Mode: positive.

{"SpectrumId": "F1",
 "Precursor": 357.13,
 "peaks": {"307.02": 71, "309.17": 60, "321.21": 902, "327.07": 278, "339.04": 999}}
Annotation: Best ion formula, uncertain: C20H21O6+. The call may need more than this one scan. It comes off at 47.3 min. Energy setting: 35.

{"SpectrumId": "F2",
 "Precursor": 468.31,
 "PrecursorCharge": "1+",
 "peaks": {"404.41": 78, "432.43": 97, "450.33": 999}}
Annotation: Best ion formula, uncertain: C22H47NO7P+. The call may need more than this one scan. It comes off at 47.9 min. Energy setting: 35.

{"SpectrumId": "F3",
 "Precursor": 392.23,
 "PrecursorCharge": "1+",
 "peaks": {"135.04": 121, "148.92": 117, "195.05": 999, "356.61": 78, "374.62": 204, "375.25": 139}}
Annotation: Best ion formula, uncertain: C18H34NO8+. The call may need more than this one scan. Confidence 0.79. It comes off at 48.1 min. Energy setting: 35.

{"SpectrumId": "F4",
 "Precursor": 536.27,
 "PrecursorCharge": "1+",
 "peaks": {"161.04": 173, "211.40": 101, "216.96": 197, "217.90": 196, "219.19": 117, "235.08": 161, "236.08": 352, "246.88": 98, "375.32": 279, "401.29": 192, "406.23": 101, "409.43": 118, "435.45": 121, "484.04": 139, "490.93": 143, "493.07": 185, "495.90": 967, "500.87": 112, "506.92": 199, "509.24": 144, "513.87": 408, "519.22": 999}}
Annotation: Best ion formula, uncertain: C24H42NO12+. The call may need more than this one scan. It comes off at 46.9 min. Energy setting: 35.

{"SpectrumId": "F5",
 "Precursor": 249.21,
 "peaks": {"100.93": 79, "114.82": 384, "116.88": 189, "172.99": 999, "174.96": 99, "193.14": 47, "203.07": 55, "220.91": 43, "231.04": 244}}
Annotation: Best ion formula, uncertain: C13H29O4+. The call may need more than this one scan. It comes off at 47.6 min. Energy setting: 35.

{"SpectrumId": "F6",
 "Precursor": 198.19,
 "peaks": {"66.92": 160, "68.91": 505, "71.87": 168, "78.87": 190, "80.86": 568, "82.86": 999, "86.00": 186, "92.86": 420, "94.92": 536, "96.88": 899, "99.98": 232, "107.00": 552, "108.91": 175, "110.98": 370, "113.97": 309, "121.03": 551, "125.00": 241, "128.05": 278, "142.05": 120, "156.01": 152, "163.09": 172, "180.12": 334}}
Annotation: Best ion formula, uncertain: C12H24NO+. The call may need more than this one scan. It comes off at 48.1 min. Energy setting: 35.

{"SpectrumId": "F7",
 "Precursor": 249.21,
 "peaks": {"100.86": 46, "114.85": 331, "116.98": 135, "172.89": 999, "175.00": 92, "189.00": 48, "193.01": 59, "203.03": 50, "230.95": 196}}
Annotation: Best ion formula, uncertain: C13H29O4+. The call may need more than this one scan. It comes off at 47.0 min. Energy setting: 35.

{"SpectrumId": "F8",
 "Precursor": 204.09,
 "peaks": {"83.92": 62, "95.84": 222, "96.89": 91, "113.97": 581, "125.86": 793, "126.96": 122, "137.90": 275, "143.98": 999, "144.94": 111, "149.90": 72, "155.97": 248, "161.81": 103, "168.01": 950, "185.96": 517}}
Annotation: Best ion formula, uncertain: C8H14NO5+. The call may need more than this one scan. It comes off at 47.7 min. Energy setting: 35.

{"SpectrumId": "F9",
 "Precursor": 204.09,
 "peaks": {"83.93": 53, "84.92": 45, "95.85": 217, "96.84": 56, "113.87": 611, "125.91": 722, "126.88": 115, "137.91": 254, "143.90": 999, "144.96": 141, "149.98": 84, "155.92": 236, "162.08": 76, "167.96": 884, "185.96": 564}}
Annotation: Best ion formula, uncertain: C8H14NO5+. The call may need more than this one scan. It comes off at 48.3 min. Energy setting: 35.

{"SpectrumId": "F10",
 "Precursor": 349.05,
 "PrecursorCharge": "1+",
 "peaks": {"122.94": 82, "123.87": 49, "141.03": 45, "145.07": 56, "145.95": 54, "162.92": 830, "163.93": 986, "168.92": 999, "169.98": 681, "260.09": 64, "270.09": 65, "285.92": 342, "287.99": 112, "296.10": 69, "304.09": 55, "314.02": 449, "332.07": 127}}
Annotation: Best ion formula, uncertain: C10H14N4O8P+. The call may need more than this one scan. It comes off at 48.5 min. Energy setting: 35.

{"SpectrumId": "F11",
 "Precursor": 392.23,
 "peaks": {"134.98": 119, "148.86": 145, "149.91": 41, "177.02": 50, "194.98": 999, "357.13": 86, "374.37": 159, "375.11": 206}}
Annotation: Best ion formula, uncertain: C18H34NO8+. The call may need more than this one scan. It comes off at 48.0 min. Energy setting: 35.

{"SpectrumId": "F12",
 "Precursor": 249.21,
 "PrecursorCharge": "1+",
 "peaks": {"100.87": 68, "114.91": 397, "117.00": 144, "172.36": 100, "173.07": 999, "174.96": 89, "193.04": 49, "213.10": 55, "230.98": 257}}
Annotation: Best ion formula, uncertain: C13H29O4+. The call may need more than this one scan. It comes off at 48.1 min. Energy setting: 35.

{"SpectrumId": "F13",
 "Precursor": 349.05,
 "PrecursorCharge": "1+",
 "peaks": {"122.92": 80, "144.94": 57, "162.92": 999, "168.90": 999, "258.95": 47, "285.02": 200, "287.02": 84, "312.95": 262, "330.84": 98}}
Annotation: Best ion formula, uncertain: C10H14N4O8P+. The call may need more than this one scan. It comes off at 48.4 min. Energy setting: 35.

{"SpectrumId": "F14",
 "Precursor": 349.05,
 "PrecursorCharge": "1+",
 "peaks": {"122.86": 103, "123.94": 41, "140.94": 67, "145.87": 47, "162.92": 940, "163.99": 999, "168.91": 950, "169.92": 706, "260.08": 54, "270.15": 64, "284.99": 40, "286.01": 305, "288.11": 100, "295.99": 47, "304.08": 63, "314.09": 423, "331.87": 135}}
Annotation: Best ion formula, uncertain: C10H14N4O8P+. The call may need more than this one scan. It comes off at 48.6 min. Energy setting: 35.

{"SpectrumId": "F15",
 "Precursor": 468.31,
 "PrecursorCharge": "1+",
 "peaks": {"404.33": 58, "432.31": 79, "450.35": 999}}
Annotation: Best ion formula, uncertain: C22H47NO7P+. The call may need more than this one scan. It comes off at 47.8 min. Energy setting: 35.

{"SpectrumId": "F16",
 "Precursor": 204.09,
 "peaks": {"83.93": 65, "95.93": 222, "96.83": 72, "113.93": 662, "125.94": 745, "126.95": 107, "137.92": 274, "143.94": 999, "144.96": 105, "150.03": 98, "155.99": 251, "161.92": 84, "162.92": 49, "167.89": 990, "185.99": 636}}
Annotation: Best ion formula, uncertain: C8H14NO5+. The call may need more than this one scan. It comes off at 47.6 min. Energy setting: 35.

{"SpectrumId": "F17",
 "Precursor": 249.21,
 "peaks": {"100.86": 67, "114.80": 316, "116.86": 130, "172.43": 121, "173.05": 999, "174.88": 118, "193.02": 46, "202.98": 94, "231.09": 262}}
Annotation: Best ion formula, uncertain: C13H29O4+. The call may need more than this one scan. It comes off at 48.0 min. Energy setting: 35.

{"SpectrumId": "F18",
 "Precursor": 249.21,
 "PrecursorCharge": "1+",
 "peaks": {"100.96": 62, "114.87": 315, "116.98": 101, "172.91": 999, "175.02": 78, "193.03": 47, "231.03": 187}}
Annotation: Best ion formula, uncertain: C13H29O4+. The call may need more than this one scan. It comes off at 47.5 min. Energy setting: 35.

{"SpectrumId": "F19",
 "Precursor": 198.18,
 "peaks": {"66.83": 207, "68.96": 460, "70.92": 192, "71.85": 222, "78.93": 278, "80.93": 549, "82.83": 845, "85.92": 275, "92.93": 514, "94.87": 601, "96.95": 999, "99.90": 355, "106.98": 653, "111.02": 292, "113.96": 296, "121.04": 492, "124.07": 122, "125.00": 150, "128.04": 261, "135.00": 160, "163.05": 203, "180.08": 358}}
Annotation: Best ion formula, uncertain: C12H24NO+. The call may need more than this one scan. It comes off at 48.0 min. Energy setting: 35.

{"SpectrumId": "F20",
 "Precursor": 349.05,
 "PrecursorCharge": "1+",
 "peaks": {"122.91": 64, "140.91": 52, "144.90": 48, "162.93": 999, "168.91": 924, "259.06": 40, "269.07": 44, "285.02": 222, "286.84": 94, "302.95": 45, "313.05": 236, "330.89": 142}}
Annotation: Best ion formula, uncertain: C10H14N4O8P+. The call may need more than this one scan. It comes off at 48.4 min. Energy setting: 35.

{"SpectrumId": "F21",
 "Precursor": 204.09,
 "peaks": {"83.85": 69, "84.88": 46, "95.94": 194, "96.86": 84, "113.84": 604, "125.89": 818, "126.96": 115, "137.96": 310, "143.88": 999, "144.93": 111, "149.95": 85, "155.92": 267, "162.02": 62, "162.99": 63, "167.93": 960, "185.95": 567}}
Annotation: Best ion formula, uncertain: C8H14NO5+. The call may need more than this one scan. It comes off at 47.5 min. Energy setting: 35.

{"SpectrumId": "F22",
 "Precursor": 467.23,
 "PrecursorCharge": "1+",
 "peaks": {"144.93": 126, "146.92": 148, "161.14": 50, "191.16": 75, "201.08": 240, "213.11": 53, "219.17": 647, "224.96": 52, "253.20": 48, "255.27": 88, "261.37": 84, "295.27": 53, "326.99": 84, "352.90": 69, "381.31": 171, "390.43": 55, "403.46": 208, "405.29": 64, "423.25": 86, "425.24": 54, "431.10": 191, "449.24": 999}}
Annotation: Best ion formula, uncertain: C24H35O9+. The call may need more than this one scan. It comes off at 48.3 min. Energy setting: 35.

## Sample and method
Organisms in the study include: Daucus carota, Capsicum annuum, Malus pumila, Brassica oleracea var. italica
Instrument: LTQ-FT (Thermo Fisher Scientific)
Sample metadata: organism: Daucus carota; isolate: KDRI2022_SE62_KP003; tissue: root
Data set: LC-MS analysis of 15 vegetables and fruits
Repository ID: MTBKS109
